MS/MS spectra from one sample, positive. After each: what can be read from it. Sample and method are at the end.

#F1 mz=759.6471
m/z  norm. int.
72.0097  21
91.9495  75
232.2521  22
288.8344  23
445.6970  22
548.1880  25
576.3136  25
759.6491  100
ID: Ion formula C46H88NaO6+; adduct and structure open. Another ion of the same compound would help confirm this. Much of the strong signal is not assigned to this ion. Elutes at 19.7 min. CE 27.5.

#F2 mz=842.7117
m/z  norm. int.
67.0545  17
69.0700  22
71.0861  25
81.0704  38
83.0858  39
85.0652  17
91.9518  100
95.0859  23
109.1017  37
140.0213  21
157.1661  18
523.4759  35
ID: Tentative composition C53H94NO6+. The selected precursor is its M+2 isotope peak. Elutes at 18.9 min. CE 27.5.

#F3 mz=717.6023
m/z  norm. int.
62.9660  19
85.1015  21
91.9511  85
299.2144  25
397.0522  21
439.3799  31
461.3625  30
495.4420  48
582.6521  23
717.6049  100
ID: Ion formula C43H82NaO6+; adduct and structure open. Another ion of the same compound would help confirm this. Elutes at 18.7 min. CE 27.5.

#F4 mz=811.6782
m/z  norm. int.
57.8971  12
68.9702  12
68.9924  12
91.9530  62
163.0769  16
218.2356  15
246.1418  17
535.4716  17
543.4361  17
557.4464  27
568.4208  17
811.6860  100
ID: Tentative composition C50H92NaO6+. Another ion of the same compound would help confirm this. Elutes at 19.9 min. CE 27.5.

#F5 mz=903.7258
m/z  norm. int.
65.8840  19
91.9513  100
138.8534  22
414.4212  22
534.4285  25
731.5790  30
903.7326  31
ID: Tentative composition C57H98NaO6+. The selected precursor is its M+2 isotope peak. Elutes at 20.2 min. CE 27.5.

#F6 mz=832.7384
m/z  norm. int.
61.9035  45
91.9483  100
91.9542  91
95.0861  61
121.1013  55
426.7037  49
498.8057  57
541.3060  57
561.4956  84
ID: Tentative composition C52H98NO6+. Much of the strong signal is not assigned to this ion. Elutes at 20.2 min. CE 27.5.

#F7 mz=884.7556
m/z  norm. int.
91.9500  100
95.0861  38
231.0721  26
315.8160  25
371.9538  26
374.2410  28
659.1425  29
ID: Tentative composition C56H100NO6+. The selected precursor is its M+2 isotope peak. Elutes at 19.9 min. CE 27.5.

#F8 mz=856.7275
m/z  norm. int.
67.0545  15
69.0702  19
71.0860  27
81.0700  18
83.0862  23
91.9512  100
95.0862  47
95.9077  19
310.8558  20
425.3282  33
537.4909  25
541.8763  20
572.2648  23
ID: No confident formula. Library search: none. Elutes at 19.3 min. CE 27.5.

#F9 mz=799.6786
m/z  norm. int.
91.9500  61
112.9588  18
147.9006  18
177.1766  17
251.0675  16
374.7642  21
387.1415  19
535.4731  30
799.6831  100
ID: Ion formula C49H92NaO6+; adduct and structure open. Another ion of the same compound would help confirm this. Elutes at 20.1 min. CE 27.5.

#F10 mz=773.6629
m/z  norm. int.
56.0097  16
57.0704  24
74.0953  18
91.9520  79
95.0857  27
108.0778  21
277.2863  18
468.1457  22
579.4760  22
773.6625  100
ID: Ion formula C47H90NaO6+; adduct and structure open. Another ion of the same compound would help confirm this. Much of the strong signal is not assigned to this ion. Elutes at 20.1 min. CE 27.5.

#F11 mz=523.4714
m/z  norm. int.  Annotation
55.9650  22
57.0703  82  C4H9+
71.0858  55  C5H11+
81.0703  47  C6H9+
85.1016  42  C6H13+
91.9495  75
91.9547  45
95.0861  100  C7H11+
97.1010  25  C7H13+
105.9569  25
109.1024  29  C8H13+
111.1157  27  C8H15+
123.1174  27  C9H15+
259.0256  29
366.9414  28
512.7493  29
519.8240  36
523.4750  54  C33H63O4+ (precursor)
ID: Tentative composition C33H63O4+. This spectrum alone may not be enough to confirm it. Elutes at 20.2 min. CE 27.5.

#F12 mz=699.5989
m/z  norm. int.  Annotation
57.0703  34  C4H9+
69.8910  5
71.0859  33  C5H11+
73.0286  16  C3H5O2+
83.0861  8  C6H11+
85.1015  36  C6H13+
91.9521  20
97.1015  8  C7H13+
105.0008  100  C3H5O2S+
111.1168  6  C8H15+
123.0109  9  C3H7O3S+
299.8290  6
311.2707  6  C23H35+
424.0918  7
448.1984  7
ID: C42H83O5S+; most likely C42H82O5S as [M+H]+. No structure assigned. Class: Carboxylic acids and derivatives. Elutes at 18.1 min. CE 27.5.
Candidates for C42H82O5S [M+H]+, with the chance of each: octadecyl 3-(3-octadecoxy-3-oxopropyl)sulfinylpropanoate, CCCCCCCCCCCCCCCCCCOC(=O)CCS(=O)CCC(=O)OCCCCCCCCCCCCCCCCCC: 30% | CC(C)CCCCCCCCCCCCCCCOC(=O)CC[S+]([O-])CCC(=O)OCCCCCCCCCCCCCCCC(C)C (in silico): 3% | not listed: 67%

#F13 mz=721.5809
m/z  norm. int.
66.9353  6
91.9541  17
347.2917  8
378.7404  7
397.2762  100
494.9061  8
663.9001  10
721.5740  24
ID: C42H82NaO5S+; most likely C42H82O5S as [M+Na]+. No structure assigned. Another ion of the same compound would help confirm this. Elutes at 18.1 min. CE 27.5.

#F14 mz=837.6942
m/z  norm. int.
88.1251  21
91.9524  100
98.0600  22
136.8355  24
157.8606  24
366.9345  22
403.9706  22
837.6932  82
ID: Tentative composition C52H94NaO6+. Another ion of the same compound would help confirm this. Much of the strong signal is not assigned to this ion. Elutes at 20.1 min. CE 27.5.

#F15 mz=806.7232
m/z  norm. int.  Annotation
57.0704  38  C4H9+
69.9386  18
71.0861  18  C5H11+
81.0704  47  C6H9+
83.0858  30  C6H11+
91.9501  86
95.0858  40  C7H11+
97.1015  27  C7H13+
109.1018  36  C8H13+
109.1181  21
113.9806  19
123.1172  23  C9H15+
135.1175  29  C10H15+
203.1965  22
269.7339  20
311.2569  31  C19H35O3+
535.4708  100  C34H63O4+
ID: C50H96NO6+; most likely C50H92O6 as [M+NH4]+. No structure assigned. Class: Glycerolipids. Elutes at 19.9 min. CE 27.5.

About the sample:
Instrument: Thermo Q Exactive Orbitrap
Run type: blank
Title: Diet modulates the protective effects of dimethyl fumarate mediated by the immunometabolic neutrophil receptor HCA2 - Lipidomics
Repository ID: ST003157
